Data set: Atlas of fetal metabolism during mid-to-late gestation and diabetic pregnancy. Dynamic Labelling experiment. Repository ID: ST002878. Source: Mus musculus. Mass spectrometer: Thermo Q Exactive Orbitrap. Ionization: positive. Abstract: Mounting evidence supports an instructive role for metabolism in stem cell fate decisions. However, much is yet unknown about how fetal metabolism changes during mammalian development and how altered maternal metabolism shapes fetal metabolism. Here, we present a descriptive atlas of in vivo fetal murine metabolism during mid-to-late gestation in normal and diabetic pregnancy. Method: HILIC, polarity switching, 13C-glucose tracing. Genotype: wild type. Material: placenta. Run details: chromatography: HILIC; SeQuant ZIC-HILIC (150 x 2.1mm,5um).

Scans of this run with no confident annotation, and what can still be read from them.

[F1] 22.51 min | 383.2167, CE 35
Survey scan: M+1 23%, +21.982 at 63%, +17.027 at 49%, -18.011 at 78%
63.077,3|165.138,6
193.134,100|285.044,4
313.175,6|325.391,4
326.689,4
Small ions: 165.138 C10H17N2+. Formula candidates: C19H31N2O6+, score 0.47. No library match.

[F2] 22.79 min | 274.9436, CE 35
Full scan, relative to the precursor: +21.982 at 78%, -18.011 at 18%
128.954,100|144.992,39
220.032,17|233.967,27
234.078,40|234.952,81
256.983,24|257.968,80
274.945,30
Reads as inorganic or metal-containing ion.

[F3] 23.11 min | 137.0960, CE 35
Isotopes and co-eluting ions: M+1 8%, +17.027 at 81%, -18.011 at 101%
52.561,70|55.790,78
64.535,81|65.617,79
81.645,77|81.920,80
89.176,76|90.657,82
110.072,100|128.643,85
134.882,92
Tentative composition C9H13O+. Some main peaks are unassigned, so the spectrum may be mixed.

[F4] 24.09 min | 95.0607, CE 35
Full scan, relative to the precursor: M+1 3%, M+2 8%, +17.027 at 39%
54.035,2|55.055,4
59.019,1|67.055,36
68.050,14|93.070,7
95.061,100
Likely formula C5H6N2 ([M+H]+, ion C5H7N2+).

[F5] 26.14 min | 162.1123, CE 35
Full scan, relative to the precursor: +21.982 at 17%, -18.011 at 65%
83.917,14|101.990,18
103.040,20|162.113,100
Composition C7H16NO3+; not identified further.

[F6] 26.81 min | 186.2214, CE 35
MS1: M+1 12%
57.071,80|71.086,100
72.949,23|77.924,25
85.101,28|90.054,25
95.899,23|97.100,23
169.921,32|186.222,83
Composition C12H28N+; not identified further. Class: Organonitrogen compounds. A better scan would help confirm this.
Fragment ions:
- 186.222 = C12H28N+ (precursor)
- 85.101 = C6H13+
- 71.086 = C5H11+
- 57.071 = C4H9+

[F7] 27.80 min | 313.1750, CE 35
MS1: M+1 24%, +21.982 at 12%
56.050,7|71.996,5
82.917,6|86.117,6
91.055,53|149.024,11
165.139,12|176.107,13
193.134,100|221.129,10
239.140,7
Formula candidates: C15H25N2O5+, score 0.82. If right, neutral C15H24N2O5, [M+H]+. Assuming C15H25N2O5+: assigned ions: 239.140 C12H19N2O3+, 221.129 C12H17N2O2+, 193.134 C11H17N2O+, 176.107 C11H14NO+, 165.139 C10H17N2+, 149.024 C8H5O3+, 91.055 C7H7+, 56.050 C3H6N+. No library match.

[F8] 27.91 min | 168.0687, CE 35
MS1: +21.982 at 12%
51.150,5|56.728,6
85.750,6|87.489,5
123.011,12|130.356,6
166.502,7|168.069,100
Tentative composition C5H14NO3S+. Possibly formed in the source.

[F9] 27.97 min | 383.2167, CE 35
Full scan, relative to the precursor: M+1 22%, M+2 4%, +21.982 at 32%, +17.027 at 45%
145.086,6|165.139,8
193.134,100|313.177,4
Formula candidates: C19H31N2O6+, score 0.66. If right, neutral C19H30N2O6, [M+H]+. Assuming C19H31N2O6+: main product ions: 313.177 C15H25N2O5+, 193.134 C11H17N2O+, 165.139 C10H17N2+, 145.086 C7H13O3+. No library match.

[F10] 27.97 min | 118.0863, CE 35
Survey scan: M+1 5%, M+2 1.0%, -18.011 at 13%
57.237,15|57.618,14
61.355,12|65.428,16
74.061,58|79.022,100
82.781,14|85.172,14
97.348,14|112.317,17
Composition C5H12NO2+; not identified further. A better scan would help confirm this. Some main peaks are unassigned, so the spectrum may be mixed.
